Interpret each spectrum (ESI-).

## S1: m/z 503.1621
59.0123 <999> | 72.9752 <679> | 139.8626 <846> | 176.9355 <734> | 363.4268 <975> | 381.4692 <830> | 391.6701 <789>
Tentative composition C18H31O16-. Much of the strong signal is not assigned to this ion. Elutes at 1.5 min. Collision energy 60.

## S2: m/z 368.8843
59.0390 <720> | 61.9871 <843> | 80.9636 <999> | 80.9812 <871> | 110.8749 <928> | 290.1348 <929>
Reads as inorganic or metal-containing ion. Confidence 0.65. Elutes at 3.2 min. Collision energy 60.

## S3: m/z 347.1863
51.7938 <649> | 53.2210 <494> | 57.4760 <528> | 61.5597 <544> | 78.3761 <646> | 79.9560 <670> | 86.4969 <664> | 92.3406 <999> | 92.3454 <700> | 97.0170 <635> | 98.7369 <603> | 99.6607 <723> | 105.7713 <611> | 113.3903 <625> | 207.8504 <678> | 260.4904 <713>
Tentative composition C20H27O5-. Much of the strong signal is not assigned to this ion. Elutes at 4.2 min. Collision energy 60.

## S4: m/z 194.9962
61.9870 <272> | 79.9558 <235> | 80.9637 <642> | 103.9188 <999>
Reads as inorganic or metal-containing ion. Confidence 0.80. Elutes at 1.5 min. Collision energy 60.

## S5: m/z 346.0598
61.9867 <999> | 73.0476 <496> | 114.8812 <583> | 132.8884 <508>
Reads as inorganic or metal-containing ion. Confidence 0.65. Elutes at 4.6 min. Collision energy 60.

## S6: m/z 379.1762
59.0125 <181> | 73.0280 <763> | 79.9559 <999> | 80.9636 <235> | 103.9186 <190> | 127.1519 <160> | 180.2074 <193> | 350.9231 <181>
Tentative composition C20H27O7-. Much of the strong signal is not assigned to this ion. Elutes at 3.2 min. Collision energy 60.

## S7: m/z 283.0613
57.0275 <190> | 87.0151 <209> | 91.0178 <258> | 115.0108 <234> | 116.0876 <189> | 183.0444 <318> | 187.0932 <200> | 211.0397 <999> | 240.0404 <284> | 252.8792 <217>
Likely formula C16H12O5 ([M-H]-, ion C16H11O5-). Elutes at 3.9 min. Collision energy 60.

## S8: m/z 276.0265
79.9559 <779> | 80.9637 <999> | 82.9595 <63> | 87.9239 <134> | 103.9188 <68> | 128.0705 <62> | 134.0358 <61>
Reads as inorganic or metal-containing ion. Confidence 0.80. Elutes at 2.6 min. Collision energy 60.

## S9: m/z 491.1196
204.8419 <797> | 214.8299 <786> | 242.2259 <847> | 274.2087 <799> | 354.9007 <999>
Tentative composition C23H23O12-. Much of the strong signal is not assigned to this ion. The spectrum may be mixed. Elutes at 4.4 min. Collision energy 60.

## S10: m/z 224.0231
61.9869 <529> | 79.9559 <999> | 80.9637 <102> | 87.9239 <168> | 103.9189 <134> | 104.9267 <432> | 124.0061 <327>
Reads as inorganic or metal-containing ion. Confidence 0.80. Elutes at 2.1 min. Collision energy 60.

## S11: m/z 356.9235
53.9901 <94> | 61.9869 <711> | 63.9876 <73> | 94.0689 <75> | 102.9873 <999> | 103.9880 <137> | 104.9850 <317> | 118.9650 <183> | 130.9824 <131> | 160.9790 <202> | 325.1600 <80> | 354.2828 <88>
Reads as inorganic or metal-containing ion. Confidence 0.65. Elutes at 1.1 min. Collision energy 60.

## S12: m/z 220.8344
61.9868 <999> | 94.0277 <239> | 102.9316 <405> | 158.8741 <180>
Reads as inorganic or metal-containing ion. Confidence 0.65. The spectrum may be mixed. Elutes at 1.7 min. Collision energy 60.

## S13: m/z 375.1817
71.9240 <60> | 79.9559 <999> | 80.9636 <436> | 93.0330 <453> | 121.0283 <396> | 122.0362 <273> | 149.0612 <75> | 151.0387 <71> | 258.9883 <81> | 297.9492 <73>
Tentative composition C21H27O6-. Much of the strong signal is not assigned to this ion. Elutes at 4.3 min. Collision energy 60.

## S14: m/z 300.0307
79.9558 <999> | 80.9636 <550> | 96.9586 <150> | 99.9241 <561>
Reads as inorganic or metal-containing ion. Confidence 0.65. Elutes at 3.1 min. Collision energy 60.

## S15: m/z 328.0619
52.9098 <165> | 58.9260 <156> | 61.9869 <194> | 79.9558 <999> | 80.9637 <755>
Reads as inorganic or metal-containing ion. Confidence 0.65. Elutes at 3.5 min. Collision energy 60.

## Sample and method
Sample origin: Rattus norvegicus
MS platform: Thermo Q Exactive Orbitrap
Preparation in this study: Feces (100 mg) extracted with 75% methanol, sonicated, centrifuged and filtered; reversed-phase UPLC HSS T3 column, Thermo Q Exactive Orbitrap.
Sample: treatment: normal saline (CCl4 model control); time: 2 weeks; material: feces; health: CCl4-induced liver fibrosis; sample source: normal saline
Dataset: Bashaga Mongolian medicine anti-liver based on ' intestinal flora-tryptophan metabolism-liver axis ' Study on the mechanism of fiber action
